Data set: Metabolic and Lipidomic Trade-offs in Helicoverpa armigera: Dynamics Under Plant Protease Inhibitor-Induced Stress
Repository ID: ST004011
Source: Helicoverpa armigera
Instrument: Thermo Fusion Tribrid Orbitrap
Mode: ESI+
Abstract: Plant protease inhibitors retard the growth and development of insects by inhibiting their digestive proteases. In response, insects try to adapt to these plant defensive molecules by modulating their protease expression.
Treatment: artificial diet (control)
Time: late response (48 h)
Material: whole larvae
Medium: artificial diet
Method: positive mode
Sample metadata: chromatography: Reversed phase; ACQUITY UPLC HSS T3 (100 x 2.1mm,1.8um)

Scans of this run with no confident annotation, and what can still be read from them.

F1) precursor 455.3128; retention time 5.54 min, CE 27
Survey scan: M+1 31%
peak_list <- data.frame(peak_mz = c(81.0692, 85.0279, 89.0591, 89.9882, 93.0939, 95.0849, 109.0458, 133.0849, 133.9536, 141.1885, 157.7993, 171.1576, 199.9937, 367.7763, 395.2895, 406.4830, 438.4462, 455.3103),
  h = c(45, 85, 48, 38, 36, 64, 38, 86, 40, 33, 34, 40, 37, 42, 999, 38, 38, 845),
  label = c("C6H9+", "C4H5O2+", NA, NA, NA, "C7H11+", NA, NA, NA, NA, NA, NA, NA, NA, "C25H40NaO2+ (C2H4O2 lost)", NA, NA, "C27H44NaO4+ (precursor)"))
Interpretation: Ion C27H44NaO4+, likely [M+Na]+ of C27H44O4; structure open. A better scan would help confirm this. Estimated probability 0.90.

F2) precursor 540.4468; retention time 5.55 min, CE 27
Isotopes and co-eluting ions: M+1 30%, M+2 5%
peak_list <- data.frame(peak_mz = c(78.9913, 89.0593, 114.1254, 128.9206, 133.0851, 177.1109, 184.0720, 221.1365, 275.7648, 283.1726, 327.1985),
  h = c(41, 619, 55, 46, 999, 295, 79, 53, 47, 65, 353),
  label = c(NA, NA, NA, NA, NA, NA, NA, NA, NA, "C12H27O7+", "C14H31O8+"))
Interpretation: Tentatively CCCCCCCCCCCCCCOCCOCCOCCOCCOCCOCCOCCO or a related isomer (C28H58O8, [M+NH4]+). Class: Organooxygen compounds. Estimated probability 0.59.
Ranked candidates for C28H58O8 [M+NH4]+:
  CCCCCCCCCCCCCCOCCOCCOCCOCCOCCOCCOCCO: 0.59
  other: 0.41

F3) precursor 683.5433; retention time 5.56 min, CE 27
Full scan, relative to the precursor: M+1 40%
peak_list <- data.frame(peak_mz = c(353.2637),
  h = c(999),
  label = c("C19H38NaO4+"))
Interpretation: Composition C38H76NaO8+; not identified further. A better scan would help confirm this. Estimated probability 0.93.

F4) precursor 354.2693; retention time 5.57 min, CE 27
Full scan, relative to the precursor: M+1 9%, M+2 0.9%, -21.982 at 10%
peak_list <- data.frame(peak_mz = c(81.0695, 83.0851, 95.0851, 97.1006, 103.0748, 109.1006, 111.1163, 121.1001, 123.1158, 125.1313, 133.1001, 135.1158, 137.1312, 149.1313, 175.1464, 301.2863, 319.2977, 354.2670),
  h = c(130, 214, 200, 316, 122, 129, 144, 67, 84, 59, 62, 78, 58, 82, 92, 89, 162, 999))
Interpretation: Ion formula probably C19H38NaO4+. What was isolated is the M+1 isotope of that ion. Estimated probability 0.59.

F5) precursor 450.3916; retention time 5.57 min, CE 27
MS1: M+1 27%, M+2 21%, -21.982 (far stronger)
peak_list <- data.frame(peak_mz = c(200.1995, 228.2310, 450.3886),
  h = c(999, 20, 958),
  label = c("C12H26NO+", NA, "C26H53NNaO3+ (precursor)"))
Interpretation: Ion formula probably C26H53NNaO3+. Another ion of the same compound would help confirm this. Estimated probability 0.75.

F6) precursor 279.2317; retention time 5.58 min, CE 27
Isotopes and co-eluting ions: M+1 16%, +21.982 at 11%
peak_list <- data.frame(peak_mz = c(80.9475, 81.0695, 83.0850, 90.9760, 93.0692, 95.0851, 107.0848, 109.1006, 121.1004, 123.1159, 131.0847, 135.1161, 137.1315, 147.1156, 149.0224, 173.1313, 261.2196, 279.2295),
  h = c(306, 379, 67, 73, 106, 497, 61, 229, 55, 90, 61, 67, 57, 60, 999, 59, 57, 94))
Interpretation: Composition C18H31O2+; not identified further.

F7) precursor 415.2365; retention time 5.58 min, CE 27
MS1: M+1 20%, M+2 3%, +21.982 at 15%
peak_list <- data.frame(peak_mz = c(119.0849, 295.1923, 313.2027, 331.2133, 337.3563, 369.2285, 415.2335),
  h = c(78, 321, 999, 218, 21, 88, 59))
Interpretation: By mass alone: 119.0849 C9H11+. Tentative formulas, best first: C18H41O6P2+ (score 0.48, explains 86%); C19H35N4O4S+ (score 0.12, explains 89%).

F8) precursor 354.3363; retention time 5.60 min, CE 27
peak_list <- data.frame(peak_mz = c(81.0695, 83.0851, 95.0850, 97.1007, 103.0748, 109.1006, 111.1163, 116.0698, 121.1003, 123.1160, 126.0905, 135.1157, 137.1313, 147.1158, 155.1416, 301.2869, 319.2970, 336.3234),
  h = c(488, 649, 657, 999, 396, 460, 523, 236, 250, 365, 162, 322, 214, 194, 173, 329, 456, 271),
  label = c("C6H9+", "C6H11+", "C7H11+", "C7H13+", "C5H11O2+", "C8H13+", "C8H15+", "C5H10NO2+", "C9H13+", "C9H15+", "C7H12NO+", "C10H15+", "C10H17+", "C11H15+", "C10H19O+", "C22H37+ (2 H2O + NH3 lost)", "C22H39O+ (H2O + NH3 lost)", "C22H42NO+ (H2O lost)"))
Interpretation: Ion C22H44NO2+, likely [M+H]+ of C22H43NO2; structure open. Estimated probability 0.76. The spectrum may be mixed.

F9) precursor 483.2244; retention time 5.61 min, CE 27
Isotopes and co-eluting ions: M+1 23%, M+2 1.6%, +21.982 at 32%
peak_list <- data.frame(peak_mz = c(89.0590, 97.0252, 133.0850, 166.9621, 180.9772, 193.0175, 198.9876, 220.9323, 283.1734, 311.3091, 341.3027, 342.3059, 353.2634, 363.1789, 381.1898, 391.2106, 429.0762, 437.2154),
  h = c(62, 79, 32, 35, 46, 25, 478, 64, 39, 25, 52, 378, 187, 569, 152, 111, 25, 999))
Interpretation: Neutral losses: CH2O2 to 437.2154. By mass alone: 89.0590 C4H9O2+.

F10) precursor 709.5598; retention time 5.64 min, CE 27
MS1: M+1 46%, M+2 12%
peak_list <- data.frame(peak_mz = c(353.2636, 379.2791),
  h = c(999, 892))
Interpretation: Tentative formulas, best first: C40H78NaO8+ (score 0.32, explains 78%).

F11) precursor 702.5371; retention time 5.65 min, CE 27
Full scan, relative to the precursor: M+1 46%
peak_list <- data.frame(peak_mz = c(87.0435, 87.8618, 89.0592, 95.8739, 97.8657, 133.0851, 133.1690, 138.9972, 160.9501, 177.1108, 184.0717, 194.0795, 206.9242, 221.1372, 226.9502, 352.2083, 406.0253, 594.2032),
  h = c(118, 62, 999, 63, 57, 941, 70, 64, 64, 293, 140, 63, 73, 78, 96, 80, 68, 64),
  label = c("C4H7O2+", NA, "C4H9O2+", NA, NA, "C6H13O3+", NA, NA, NA, "C8H17O4+", "C9H12O4+•", "C10H12NO3+", NA, "C10H21O5+", NA, "C19H30NO5+", NA, NA))
Interpretation: Ion formula probably C35H76NO12+. Estimated probability 0.58.
Ranked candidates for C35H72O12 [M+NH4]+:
  CCCCCCCCCCCCCOCCOCCOCCOCCOCCOCCOCCOCCOCCOCCOCCO: 0.22
  other: 0.78

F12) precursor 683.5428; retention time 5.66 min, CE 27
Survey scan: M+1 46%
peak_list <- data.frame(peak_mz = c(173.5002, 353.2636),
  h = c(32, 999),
  label = c(NA, "C19H38NaO4+"))
Interpretation: Composition C38H76NaO8+; not identified further. A better scan would help confirm this. Estimated probability 0.93.

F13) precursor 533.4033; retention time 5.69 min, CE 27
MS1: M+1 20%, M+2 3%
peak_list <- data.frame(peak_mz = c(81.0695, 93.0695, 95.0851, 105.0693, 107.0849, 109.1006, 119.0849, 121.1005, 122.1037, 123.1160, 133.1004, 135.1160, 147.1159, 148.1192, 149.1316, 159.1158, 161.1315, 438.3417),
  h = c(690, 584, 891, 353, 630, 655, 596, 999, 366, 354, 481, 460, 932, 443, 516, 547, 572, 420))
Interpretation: Ion C32H54NO5+, likely [M+NH4]+ of C32H50O5; structure open. What was isolated is the M+1 isotope of that ion. Estimated probability 0.88.

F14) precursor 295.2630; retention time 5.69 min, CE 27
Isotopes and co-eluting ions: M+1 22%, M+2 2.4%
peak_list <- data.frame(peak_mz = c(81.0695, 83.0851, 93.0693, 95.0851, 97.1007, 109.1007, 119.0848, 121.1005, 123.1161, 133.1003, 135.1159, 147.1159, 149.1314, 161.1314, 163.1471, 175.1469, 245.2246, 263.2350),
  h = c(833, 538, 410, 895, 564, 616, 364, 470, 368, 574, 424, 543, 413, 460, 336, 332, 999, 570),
  label = c("C6H9+", "C6H11+", "C7H9+", "C7H11+", "C7H13+", "C8H13+", "C9H11+", "C9H13+", "C9H15+", "C10H13+", "C10H15+", "C11H15+", "C11H17+", "C12H17+", "C12H19+", NA, "C18H29+ (CH6O2 lost)", "C18H31O+ (CH4O lost)"))
Interpretation: Probably FA 18:2 methyl ester, C19H34O2, as [M+H]+. Estimated probability 0.79.

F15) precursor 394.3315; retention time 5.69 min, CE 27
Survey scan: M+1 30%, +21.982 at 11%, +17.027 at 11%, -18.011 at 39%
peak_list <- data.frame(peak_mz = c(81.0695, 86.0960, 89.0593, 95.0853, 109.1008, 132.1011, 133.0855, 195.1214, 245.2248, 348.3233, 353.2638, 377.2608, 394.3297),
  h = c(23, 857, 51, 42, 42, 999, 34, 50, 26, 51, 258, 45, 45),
  label = c(NA, "C5H12N+", NA, "C7H11+", "C8H13+", "C6H14NO2+", NA, NA, NA, "C23H42NO+ (CH2O2 lost)", NA, NA, "C24H44NO3+ (precursor)"))
Interpretation: Tentatively the lipid FA 18:2 amide of leucine (C24H43NO3, [M+H]+). Estimated probability 0.63.

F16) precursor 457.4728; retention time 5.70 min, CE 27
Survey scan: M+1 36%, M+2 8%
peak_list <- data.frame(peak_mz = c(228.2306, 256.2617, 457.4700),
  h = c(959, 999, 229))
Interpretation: Tentative formulas, best first: C28H61N2O2+ (score 0.70, explains 85%). The first would be C28H60N2O2 as [M+H]+. If C28H61N2O2+: fragment formulas: 256.2617 C16H34NO+, 228.2306 C14H30NO+.

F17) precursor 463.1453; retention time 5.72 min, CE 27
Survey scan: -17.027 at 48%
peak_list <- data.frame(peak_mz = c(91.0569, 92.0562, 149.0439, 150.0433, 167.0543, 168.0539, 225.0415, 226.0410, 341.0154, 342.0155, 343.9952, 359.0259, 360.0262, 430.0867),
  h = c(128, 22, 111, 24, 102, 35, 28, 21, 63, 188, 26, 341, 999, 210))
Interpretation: Likely siloxane background ion. Estimated probability 0.95.

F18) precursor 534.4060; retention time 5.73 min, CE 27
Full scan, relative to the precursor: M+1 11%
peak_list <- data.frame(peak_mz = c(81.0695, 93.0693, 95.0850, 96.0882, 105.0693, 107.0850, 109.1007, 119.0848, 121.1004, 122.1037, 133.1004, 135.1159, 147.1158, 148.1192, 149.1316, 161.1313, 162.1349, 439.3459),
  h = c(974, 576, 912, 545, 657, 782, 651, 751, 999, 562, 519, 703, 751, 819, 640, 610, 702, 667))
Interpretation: Ion C32H54NO5+, likely [M+NH4]+ of C32H50O5; structure open. What was isolated is the M+2 isotope of that ion. Estimated probability 0.75.

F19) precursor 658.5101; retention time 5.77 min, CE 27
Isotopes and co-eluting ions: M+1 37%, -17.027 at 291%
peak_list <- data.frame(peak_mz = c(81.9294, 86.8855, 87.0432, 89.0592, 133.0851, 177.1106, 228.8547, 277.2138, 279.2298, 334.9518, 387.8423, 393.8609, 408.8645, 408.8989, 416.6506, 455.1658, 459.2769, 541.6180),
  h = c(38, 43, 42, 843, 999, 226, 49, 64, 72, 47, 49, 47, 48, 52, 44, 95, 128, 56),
  label = c(NA, NA, "C4H7O2+", "C4H9O2+", "C6H13O3+", "C8H17O4+", NA, "C18H29O2+", "C18H31O2+", NA, NA, NA, NA, NA, NA, NA, "C20H43O11+", NA))
Interpretation: Ion C33H72NO11+, likely [M+NH4]+ of C33H68O11; structure open. Class: Organooxygen compounds. Estimated probability 0.76.
Ranked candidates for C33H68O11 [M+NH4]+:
  C13-Alcohol-10-ethoxylate, CCCCCCCCCCCCCOCCOCCOCCOCCOCCOCCOCCOCCOCCOCCO: 0.23
  CCCCCCCCCCCC(C)OCCOCCOCCOCCOCCOCCOCCOCCOCCOCCO: 0.20
  CC(C)CCCCCCCCCCOCCOCCOCCOCCOCCOCCOCCOCCOCCOCCO: 0.05
  other: 0.52

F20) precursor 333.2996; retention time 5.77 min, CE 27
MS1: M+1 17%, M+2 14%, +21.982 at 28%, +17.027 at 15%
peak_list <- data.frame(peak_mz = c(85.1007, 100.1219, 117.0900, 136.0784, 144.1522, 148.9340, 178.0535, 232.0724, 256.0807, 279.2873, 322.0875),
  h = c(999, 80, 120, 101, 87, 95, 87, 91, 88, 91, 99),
  label = c("C6H13+", NA, "C6H13O2+", NA, NA, NA, NA, NA, NA, NA, NA))
Interpretation: Ion formula probably C19H41O4+. Estimated probability 0.52.
Ranked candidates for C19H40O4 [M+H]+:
  2-[2-[2-(2-propylheptoxy)propoxy]propoxy]propan-1-ol, CCCCCC(CCC)COC(C)COC(C)COC(C)CO: 0.11
  other: 0.89

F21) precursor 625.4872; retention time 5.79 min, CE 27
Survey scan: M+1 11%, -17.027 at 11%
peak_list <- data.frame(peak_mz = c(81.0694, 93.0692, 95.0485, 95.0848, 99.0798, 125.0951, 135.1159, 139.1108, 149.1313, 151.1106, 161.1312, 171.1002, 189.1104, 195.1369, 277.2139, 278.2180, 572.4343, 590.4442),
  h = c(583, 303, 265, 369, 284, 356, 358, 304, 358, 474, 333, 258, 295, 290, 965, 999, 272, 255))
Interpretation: By mass alone: 161.1312 C12H17+, 149.1313 C11H17+, 139.1108 C9H15O+, 135.1159 C10H15+, 99.0798 C6H11O+, 95.0848 C7H11+, 95.0485 C6H7O+, 93.0692 C7H9+, 81.0694 C6H9+.

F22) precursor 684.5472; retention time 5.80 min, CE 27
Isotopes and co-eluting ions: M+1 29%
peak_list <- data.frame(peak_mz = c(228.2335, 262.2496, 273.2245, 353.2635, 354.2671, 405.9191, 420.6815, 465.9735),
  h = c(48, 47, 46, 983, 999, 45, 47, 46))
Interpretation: Ion formula probably C38H76NaO8+. What was isolated is the M+1 isotope of that ion.

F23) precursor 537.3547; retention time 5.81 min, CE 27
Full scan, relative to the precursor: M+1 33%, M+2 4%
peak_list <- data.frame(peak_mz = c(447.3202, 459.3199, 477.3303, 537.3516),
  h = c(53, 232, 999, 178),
  label = c("C29H44NaO2+ (C3H6O3 lost)", "C30H44NaO2+ (C2H6O3 lost)", "C30H46NaO3+ (C2H4O2 lost)", "C32H50NaO5+ (precursor)"))
Interpretation: Ion formula probably C32H50NaO5+. Estimated probability 0.69.
Ranked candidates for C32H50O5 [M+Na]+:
  Alisol B 23-acetate, CC(=O)OC(CC(C)C1=C2CC(O)C3C4(C)CCC(=O)C(C)(C)C4CCC3(C)C2(C)CC1)C1OC1(C)C: 0.37
  Integracide B, C=C(CCC(C)C1CC=C2C3=C(C(O)C(OC(C)=O)C21C)C1(C)CC(O)C(O)C(C)(C)C1CC3)C(C)C: 0.09
  other: 0.54

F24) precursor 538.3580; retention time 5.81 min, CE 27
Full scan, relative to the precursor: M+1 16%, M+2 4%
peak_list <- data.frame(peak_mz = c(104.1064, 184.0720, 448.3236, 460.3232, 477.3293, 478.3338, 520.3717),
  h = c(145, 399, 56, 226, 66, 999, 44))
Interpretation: Neutral losses: C2H4O2 to 478.3338. By mass alone: 104.1064 C5H14NO+.

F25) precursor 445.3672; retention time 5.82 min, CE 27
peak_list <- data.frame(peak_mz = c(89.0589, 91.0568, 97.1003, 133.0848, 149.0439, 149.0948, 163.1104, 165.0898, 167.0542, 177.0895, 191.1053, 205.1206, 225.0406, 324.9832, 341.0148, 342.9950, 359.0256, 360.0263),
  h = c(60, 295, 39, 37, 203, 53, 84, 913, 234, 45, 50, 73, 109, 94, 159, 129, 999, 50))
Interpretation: Ion formula probably C29H49O3+. Much of the strong signal is not assigned to this ion. The spectrum may be mixed.
